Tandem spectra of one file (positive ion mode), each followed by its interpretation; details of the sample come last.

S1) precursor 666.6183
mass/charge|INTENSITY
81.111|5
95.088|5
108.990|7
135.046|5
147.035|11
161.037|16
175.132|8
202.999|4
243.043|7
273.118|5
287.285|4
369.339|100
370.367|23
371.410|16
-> Composition C45H80NO2+; not identified further. Likely class: Steroids and steroid derivatives. A better scan would help confirm this. RT 2746 s.
Fragment ions: 370.367: C23H48NO2+; 369.339: C26H43N+•

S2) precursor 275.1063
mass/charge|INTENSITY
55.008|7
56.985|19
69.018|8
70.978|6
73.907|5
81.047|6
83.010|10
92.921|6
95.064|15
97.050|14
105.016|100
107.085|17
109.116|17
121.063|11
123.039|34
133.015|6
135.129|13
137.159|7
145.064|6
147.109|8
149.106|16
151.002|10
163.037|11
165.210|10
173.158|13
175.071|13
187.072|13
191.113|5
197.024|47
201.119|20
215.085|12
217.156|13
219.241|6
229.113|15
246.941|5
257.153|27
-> Mass differences fit C2H4O2 to 215.085. No confident formula. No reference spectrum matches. RT 2745 s.

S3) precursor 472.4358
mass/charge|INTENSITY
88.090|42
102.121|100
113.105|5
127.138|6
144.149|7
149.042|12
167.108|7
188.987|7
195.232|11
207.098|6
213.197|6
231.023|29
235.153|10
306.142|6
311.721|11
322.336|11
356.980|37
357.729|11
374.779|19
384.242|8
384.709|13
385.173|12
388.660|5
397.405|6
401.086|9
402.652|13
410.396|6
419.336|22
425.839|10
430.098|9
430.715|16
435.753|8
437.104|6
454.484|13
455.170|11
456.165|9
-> Tentative composition C28H58NO4+. Much of the strong signal is not assigned to this ion. RT 2747 s.

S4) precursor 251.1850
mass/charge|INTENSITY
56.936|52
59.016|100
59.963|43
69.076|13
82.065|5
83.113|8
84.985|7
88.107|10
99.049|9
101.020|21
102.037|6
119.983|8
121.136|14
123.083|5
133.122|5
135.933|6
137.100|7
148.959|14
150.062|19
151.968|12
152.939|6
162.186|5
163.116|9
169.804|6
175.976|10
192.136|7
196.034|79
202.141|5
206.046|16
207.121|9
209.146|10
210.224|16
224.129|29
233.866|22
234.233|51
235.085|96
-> No confident formula. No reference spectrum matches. RT 2746 s.

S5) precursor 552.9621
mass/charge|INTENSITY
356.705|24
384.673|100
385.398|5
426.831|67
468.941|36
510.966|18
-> Reads as inorganic or metal-containing ion. RT 2747 s.

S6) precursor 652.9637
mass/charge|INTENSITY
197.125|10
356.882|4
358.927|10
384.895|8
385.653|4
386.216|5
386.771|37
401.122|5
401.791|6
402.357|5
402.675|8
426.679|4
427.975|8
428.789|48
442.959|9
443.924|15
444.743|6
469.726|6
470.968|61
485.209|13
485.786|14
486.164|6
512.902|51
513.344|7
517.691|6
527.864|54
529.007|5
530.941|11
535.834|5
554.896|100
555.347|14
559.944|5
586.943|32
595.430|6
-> Reads as inorganic or metal-containing ion. RT 2747 s.

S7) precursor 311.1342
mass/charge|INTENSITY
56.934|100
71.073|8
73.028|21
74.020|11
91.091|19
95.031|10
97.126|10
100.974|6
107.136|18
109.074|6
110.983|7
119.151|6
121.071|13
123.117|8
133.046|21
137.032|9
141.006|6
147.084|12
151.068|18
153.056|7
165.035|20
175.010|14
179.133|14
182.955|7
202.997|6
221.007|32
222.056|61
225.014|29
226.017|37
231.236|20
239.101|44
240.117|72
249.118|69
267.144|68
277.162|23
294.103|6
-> Reads as siloxane background ion. A better scan would help confirm this. RT 2746 s.

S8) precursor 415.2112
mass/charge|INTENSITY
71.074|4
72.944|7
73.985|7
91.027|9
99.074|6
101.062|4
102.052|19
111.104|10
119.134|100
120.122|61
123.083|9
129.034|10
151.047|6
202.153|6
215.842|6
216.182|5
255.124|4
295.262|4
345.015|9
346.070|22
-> Tentative composition C24H31O6+. A better scan would help confirm this. Much of the strong signal is not assigned to this ion. RT 2747 s.

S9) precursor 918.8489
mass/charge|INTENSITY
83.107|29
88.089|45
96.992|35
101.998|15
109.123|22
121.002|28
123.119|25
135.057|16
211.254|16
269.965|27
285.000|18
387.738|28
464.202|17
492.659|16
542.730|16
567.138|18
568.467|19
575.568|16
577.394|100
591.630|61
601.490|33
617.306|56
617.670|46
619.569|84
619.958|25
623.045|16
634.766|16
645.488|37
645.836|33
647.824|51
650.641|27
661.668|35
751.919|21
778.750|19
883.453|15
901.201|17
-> Composition C58H112NO6+; not identified further. RT 2746 s.

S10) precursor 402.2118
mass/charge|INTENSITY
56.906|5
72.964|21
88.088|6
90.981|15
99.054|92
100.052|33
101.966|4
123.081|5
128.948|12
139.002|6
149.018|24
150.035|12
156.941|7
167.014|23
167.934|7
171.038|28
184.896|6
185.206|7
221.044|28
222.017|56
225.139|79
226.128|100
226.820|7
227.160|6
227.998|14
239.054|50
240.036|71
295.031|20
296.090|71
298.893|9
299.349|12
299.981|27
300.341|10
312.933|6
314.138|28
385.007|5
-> Reads as siloxane background ion. A better scan would help confirm this. RT 2746 s.

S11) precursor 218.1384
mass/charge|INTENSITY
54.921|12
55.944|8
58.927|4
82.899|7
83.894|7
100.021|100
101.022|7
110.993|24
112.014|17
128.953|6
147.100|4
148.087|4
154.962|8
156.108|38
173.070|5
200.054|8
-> Tentative composition C10H20NO4+. A better scan would help confirm this. Much of the strong signal is not assigned to this ion. RT 2746 s.

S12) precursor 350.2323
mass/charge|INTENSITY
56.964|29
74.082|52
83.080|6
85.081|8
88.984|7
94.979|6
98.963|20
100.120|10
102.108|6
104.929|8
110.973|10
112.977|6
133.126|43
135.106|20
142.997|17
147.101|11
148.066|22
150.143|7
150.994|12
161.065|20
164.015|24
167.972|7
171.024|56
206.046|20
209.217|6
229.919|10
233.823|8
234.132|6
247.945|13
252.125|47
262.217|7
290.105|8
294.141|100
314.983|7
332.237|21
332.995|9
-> Tentative composition C20H32NO4+. Much of the strong signal is not assigned to this ion. RT 2747 s.

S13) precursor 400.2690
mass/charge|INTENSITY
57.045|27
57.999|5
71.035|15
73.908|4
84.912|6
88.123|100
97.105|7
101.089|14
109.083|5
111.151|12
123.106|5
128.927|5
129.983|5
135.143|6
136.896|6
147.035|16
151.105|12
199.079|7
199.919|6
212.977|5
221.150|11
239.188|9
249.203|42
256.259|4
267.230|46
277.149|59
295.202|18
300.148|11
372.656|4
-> Tentative composition C21H38NO6+. Much of the strong signal is not assigned to this ion. RT 2746 s.

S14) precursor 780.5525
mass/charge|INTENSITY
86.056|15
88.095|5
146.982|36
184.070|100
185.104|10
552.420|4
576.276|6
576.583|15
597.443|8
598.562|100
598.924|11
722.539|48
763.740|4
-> Tentative composition C44H79NO8P+. RT 2746 s.

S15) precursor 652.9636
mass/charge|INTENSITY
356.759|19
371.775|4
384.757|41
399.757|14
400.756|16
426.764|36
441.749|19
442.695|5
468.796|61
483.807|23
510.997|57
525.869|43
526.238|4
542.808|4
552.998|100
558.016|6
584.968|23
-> Reads as inorganic or metal-containing ion. RT 2746 s.

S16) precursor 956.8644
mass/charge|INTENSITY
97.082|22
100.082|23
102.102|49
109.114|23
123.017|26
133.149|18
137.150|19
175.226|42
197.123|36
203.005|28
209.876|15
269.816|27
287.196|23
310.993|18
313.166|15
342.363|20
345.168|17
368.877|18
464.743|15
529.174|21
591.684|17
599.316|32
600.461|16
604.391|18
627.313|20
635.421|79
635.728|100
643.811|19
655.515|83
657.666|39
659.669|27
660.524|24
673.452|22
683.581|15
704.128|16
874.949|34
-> Tentative composition C61H114NO6+. Much of the strong signal is not assigned to this ion. RT 2746 s.

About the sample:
Organism or sample type: Homo sapiens
Instrument: Orbitrap Eclipse
Material: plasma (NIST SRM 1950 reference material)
Method: MS/MS in quadrupole linear ion trap
Project: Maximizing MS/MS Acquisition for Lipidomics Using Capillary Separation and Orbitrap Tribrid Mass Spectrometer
